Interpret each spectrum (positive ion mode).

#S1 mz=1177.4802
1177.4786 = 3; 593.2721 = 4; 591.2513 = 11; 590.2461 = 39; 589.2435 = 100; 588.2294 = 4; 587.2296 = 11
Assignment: Ion formula probably C70H65N8O10+. Another ion of the same compound would help confirm this. Some main peaks are unassigned, so the spectrum may be mixed. Retention 10.2 min.

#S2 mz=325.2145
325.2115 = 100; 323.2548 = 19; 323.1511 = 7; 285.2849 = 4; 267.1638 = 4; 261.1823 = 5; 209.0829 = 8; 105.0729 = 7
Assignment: Ion formula C20H30NaO2+; adduct and structure open. Another ion of the same compound would help confirm this. Retention 8.9 min.

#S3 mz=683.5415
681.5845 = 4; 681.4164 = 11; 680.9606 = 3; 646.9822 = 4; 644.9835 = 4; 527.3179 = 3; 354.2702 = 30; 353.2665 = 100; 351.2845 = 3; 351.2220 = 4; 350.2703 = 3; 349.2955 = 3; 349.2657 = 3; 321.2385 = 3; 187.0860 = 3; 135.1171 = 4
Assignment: Ion formula probably C38H76NaO8+. Another ion of the same compound would help confirm this. Retention 9.4 min.
Peak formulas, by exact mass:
  135.1171 = C10H15+

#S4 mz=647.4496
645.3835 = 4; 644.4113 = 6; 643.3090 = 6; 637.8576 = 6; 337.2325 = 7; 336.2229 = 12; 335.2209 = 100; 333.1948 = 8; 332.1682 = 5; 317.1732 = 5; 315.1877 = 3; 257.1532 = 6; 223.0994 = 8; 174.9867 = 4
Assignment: Ion formula probably C36H64NaO8+. Retention 9.9 min.
Peak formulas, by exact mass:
  337.2325 = C18H34NaO4+
  333.1948 = C16H29O7+

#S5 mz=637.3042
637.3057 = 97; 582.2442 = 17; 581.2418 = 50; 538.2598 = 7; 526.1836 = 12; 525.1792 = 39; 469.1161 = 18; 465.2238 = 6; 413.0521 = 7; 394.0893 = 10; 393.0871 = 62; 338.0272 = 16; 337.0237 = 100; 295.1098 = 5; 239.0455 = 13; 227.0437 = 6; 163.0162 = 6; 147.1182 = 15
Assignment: Ion formula probably C33H51O8P2+. Retention 9.9 min.
Structure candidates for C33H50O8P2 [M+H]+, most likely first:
  0.47 CC(C)(C)c1ccc(OP2(=O)OCC3(CO2)COP(=O)(Oc2ccc(C(C)(C)C)cc2C(C)(C)C)OC3)c(C(C)(C)C)c1
  0.53 other
Peak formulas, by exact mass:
  637.3057 = C33H51O8P2+ (precursor)
  581.2418 = C29H43O8P2+ (loss of C4H8)
  525.1792 = C25H35O8P2+
  469.1161 = C21H27O8P2+
  413.0521 = C17H19O8P2+
  393.0871 = C15H23O8P2+
  147.1182 = C11H15+

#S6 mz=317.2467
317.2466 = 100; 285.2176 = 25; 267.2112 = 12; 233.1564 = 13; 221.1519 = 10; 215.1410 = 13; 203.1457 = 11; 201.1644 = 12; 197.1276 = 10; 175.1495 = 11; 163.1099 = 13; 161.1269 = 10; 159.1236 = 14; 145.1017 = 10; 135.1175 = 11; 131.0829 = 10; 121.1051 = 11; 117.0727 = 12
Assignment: Ion formula probably C21H33O2+. Retention 10.3 min.

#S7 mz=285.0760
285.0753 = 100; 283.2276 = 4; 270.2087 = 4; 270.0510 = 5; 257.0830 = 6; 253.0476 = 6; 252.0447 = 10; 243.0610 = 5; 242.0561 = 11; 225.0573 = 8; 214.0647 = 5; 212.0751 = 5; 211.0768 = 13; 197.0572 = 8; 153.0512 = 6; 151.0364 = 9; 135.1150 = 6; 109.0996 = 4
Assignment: Ion formula C16H13O5+; adduct and structure open. Retention 7.3 min.

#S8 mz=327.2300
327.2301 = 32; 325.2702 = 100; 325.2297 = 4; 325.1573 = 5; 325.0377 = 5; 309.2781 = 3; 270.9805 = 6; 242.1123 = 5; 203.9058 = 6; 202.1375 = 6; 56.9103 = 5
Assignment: Ion formula C20H32NaO2+; adduct and structure open. Another ion of the same compound would help confirm this. Some main peaks are unassigned, so the spectrum may be mixed. Retention 9.5 min.

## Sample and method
Sample origin: Cyanobacteria
MS platform: maXis
Preparation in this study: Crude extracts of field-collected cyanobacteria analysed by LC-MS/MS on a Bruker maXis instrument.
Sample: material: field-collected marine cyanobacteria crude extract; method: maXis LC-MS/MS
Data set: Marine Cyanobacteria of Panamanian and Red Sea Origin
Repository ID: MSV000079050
